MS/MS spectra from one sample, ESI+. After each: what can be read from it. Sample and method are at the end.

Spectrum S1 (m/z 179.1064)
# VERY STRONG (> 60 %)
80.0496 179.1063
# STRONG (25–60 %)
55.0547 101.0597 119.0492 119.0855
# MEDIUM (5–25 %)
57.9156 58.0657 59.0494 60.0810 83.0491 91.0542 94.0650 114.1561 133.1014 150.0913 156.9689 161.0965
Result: Composition C11H15O2+; not identified further. Confidence 0.99. RT = 141 s.
Peaks:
  55.0547: C4H7+
  59.0494: C3H7O+
  83.0491: C5H7O+
  91.0542: C7H7+
  101.0597: C5H9O2+
  119.0492: C8H7O+
  119.0855: C9H11+
  133.1014: C10H13+
  161.0965: C11H13O+
  179.1063: C11H15O2+ precursor

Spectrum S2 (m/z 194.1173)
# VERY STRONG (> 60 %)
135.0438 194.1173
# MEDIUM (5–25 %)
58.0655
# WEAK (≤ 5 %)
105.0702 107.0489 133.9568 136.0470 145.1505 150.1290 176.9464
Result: Tentatively (4-carboxyphenyl)methyl-trimethylazanium, C[N+](C)(C)Cc1ccc(C(=O)O)cc1 or a related isomer (C11H16NO2, [M]+). Confidence 0.52. RT = 124 s.
Peaks:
  58.0655: C3H8N+
  135.0438: C8H7O2+
  194.1173: C11H16NO2+ precursor
Possible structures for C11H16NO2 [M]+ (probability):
  (4-carboxyphenyl)methyl-trimethylazanium, C[N+](C)(C)Cc1ccc(C(=O)O)cc1, p=50%
  (3-carboxyphenyl)methyl-trimethylazanium, C[N+](C)(C)Cc1cccc(C(=O)O)c1, p=6%
  none of these, p=44%

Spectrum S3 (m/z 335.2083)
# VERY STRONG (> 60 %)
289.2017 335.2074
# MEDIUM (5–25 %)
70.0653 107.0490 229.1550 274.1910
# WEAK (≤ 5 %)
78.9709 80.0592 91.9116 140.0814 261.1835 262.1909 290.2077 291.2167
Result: Fragments with one fitting formula: 107.0490 C7H7O+, 70.0653 C4H8N+. Often a marker: 70.0653 (proline immonium); isomers are possible. Ranked ion formulas (unconfirmed): C17H27N4O3+ 0.20. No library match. RT = 139 s

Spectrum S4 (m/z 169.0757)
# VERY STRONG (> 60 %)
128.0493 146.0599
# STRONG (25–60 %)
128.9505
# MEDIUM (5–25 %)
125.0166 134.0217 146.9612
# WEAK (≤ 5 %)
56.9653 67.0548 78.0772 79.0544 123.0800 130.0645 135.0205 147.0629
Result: Probably not a sample metabolite as such: calcium adduct ion, CaC5H13N4+. Confidence 0.74. RT = 143 s

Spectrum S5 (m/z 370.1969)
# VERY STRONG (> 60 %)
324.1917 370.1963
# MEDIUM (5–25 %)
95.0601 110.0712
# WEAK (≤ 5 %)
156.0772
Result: Ion C17H28N3O6+, likely [M+H]+ of C17H27N3O6; structure open. Class: Carboxylic acids and derivatives. Confidence 0.88. RT = 127 s.
Peaks:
  95.0601: C5H7N2+
  110.0712: C5H8N3+
  156.0772: C6H10N3O2+
  324.1917: C16H26N3O4+
  370.1963: C17H28N3O6+ precursor
Possible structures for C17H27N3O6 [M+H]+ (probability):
  O=C(O)CCCCCCCCC(O)C(=O)NC(Cc1cnc[nH]1)C(=O)O (in silico), p=9%
  O=C(O)CCCCCCCC(O)CC(=O)NC(Cc1cnc[nH]1)C(=O)O (in silico), p=5%
  none of these, p=86%

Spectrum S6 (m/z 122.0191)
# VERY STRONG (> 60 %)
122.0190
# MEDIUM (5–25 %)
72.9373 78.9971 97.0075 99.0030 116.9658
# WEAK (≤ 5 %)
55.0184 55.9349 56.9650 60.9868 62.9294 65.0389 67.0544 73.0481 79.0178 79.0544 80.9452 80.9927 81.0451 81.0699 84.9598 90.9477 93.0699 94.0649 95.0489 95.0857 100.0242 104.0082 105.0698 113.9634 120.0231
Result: No formula scored well. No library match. RT = 127 s

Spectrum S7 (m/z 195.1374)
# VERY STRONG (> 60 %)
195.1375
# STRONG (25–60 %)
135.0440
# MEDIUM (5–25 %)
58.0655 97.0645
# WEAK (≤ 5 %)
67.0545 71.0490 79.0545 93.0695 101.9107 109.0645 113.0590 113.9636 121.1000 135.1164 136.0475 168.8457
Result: Composition C12H19O2+; not identified further. RT = 144 s

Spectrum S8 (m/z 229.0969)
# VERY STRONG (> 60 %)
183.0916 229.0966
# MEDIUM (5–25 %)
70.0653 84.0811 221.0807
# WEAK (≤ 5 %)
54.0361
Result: Ion C13H13N2O2+, likely [M+H]+ of C13H12N2O2; structure open. Confidence 0.89. RT = 138 s.
Peaks:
  70.0653: C4H8N+
  183.0916: C12H11N2+
  229.0966: C13H13N2O2+ precursor

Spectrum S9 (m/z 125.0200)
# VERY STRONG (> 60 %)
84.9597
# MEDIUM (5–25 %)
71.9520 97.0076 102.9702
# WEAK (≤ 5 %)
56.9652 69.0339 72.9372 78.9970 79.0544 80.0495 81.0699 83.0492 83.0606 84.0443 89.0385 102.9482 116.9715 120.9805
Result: Likely inorganic or metal-containing ion. Confidence 0.80. RT = 147 s

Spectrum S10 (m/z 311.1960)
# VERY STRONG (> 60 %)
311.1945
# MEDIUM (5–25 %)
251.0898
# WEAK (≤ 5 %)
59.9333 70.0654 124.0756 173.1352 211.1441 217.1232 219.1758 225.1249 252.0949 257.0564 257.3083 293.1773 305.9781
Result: Tentative composition C16H27N2O4+. A better scan would help confirm this. RT = 147 s

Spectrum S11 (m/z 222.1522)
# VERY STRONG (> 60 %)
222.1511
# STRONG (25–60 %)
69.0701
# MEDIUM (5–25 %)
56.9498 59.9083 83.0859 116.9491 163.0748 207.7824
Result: Ranked ion formulas (unconfirmed): C10H24NO2S+ 0.15. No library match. RT = 129 s

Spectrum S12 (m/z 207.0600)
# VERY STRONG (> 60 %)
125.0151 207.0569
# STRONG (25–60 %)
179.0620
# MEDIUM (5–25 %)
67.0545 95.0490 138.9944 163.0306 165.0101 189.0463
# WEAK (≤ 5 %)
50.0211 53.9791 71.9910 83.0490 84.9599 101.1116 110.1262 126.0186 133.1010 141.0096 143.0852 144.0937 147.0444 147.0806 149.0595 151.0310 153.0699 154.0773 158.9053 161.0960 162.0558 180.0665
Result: Fragments with one fitting formula: 95.0490 C6H7O+, 67.0545 C5H7+. No formula scored well. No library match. RT = 147 s

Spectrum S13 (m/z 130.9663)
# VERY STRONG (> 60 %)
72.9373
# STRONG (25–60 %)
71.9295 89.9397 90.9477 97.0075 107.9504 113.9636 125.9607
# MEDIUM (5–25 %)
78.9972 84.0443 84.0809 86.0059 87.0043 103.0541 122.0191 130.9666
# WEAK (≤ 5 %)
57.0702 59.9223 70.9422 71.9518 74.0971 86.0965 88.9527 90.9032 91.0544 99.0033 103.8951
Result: Likely inorganic or metal-containing ion. Confidence 0.80. RT = 139 s

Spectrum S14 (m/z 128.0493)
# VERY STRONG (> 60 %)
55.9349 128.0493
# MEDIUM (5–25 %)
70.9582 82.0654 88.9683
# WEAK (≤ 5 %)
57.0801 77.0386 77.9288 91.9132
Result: Tentative composition C9H6N+. Another ion of the same compound would help confirm this. Some main peaks are unassigned, so the spectrum may be mixed. RT = 138 s

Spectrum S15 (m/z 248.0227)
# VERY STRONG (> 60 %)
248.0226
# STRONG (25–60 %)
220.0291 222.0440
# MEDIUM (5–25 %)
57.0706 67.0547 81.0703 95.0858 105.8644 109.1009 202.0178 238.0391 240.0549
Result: Probably not a sample metabolite as such: calcium adduct ion, CaC10H10NO4+. A better scan would help confirm this. Confidence 0.80. RT = 141 s

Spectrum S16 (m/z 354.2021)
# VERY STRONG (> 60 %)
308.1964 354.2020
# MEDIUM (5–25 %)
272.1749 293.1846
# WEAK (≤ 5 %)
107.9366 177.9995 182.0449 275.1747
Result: Neutral losses: CH2O2 to 308.1964. Ranked ion formulas (unconfirmed): C17H28N3O5+ 0.87. Top candidate: [M+H]+ of C17H27N3O5. Under C17H28N3O5+: main product ions: 308.1964 C16H26N3O3+, 293.1846 C16H25N2O3+, 275.1747 C16H23N2O2+, 272.1749 C16H22N3O+, 182.0449 C8H8NO4+. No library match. RT = 138 s

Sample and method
Species: Mus musculus
Instrument: Q Exactive
Sample metadata: latitude and longitude as deposited: 42.06 N, 87.67 W; strain: C57BL/6N; treatment: MV; method: C18 reverse phase, positive mode, Q Exactive; material: stool; extract: methanol-water (1:1); sleep: sleep deprivation; time: surgery
Study: ONR Primary - Stool
